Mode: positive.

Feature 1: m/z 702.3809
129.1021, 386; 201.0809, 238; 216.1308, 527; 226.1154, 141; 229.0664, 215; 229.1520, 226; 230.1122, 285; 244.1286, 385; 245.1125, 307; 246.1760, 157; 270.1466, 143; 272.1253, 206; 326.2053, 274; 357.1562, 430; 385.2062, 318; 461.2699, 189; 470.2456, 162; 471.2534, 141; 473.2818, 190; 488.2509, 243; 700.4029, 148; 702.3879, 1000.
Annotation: Not annotated. It comes off at 3.6 min.

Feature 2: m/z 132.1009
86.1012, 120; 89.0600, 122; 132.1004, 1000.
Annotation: Ion formula C6H14NO2+; adduct and structure open. Likely class: Carboxylic acids and derivatives. A better scan would help confirm this. Estimated probability 0.98. It comes off at 4.3 min.

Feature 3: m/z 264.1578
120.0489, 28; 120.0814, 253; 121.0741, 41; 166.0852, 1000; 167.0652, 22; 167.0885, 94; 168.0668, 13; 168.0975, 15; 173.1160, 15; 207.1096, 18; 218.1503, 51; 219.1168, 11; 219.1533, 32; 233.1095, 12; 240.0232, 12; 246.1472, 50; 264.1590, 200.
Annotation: Tentatively Phe-C6:0, CCCCCC(=O)NC(Cc1ccccc1)C(=O)O (C15H21NO3, [M+H]+). Likely class: Carboxylic acids and derivatives. Estimated probability 0.63. It comes off at 4.3 min.
Ranked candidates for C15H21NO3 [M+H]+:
Phe-C6:0, CCCCCC(=O)NC(Cc1ccccc1)C(=O)O (0.63)
2-(4-methylpentanoylamino)-3-phenylpropanoic acid, CC(C)CCC(=O)NC(Cc1ccccc1)C(=O)O (0.07)
not listed (0.30)

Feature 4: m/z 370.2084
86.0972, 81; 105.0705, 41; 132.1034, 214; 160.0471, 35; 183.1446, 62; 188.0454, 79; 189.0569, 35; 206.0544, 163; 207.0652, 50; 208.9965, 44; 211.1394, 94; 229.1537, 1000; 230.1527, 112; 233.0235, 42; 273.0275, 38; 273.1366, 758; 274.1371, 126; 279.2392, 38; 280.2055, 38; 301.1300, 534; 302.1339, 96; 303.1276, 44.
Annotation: Low-mass fragments fit 132.1034 C6H14NO2+, 86.0972 C5H12N+. It comes off at 4.5 min.

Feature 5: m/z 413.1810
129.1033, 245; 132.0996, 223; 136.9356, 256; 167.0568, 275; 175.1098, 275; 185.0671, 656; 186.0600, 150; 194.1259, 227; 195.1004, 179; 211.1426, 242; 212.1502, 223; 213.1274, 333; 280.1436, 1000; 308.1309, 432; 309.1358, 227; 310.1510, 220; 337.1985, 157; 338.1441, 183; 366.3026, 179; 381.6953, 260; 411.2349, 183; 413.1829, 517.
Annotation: Formula candidates: C21H25N4O5+ (score 0.10, explains 78%). It comes off at 4.6 min.

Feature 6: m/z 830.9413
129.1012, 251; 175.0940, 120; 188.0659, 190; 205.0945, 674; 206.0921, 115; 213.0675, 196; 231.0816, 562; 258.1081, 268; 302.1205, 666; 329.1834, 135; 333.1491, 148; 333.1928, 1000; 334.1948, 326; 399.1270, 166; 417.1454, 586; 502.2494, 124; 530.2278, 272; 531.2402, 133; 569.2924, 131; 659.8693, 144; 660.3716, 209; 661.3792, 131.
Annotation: Not annotated. It comes off at 5.1 min.

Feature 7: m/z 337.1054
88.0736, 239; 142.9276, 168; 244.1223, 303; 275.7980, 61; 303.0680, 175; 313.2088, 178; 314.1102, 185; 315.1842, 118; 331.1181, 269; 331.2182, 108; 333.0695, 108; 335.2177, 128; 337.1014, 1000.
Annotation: Ion formula C18H18NaO5+; adduct and structure open. This ion alone may not settle the call. It comes off at 5.4 min.

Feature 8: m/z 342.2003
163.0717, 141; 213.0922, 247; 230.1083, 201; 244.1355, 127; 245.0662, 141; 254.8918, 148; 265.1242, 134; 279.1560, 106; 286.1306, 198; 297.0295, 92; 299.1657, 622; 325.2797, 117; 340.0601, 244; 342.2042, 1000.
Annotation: Best ion formula, uncertain: C19H29NNaO3+. This ion alone may not settle the call. It comes off at 5.7 min.

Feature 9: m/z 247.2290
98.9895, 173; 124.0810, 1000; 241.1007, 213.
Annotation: Best ion formula, uncertain: C14H31O3+. This ion alone may not settle the call. Some main peaks are unassigned, so the spectrum may be mixed. It comes off at 7.0 min.

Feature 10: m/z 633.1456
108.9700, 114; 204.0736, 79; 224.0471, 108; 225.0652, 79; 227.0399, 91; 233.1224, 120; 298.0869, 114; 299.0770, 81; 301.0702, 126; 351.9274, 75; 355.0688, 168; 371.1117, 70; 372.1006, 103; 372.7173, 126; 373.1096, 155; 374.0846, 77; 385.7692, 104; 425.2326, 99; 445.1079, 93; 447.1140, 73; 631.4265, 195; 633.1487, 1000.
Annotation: Best ion formula, uncertain: C27H30NaO16+. This ion alone may not settle the call. Estimated probability 0.63. It comes off at 8.2 min.

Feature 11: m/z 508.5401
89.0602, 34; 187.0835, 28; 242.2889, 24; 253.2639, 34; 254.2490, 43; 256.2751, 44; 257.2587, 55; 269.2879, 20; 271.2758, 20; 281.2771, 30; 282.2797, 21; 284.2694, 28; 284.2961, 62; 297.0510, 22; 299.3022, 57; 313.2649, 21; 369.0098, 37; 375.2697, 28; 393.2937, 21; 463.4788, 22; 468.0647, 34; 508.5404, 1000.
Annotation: Losses from the precursor: C2H7N to 463.4788. Low-mass fragments fit 89.0602 C4H9O2+. Often a marker: 89.0602 (polyethylene glycol unit); isomers are possible. It comes off at 9.8 min.

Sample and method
Sample origin: Staphylococcus epidermidis
Mass spectrometer: maXis
Sample: medium: Tryptic Soy Broth; extract: methanol; setting: healthy human skin isolate; material: bacterial culture supernatant extract
Data set: Staphylococcus healthy skin isolates
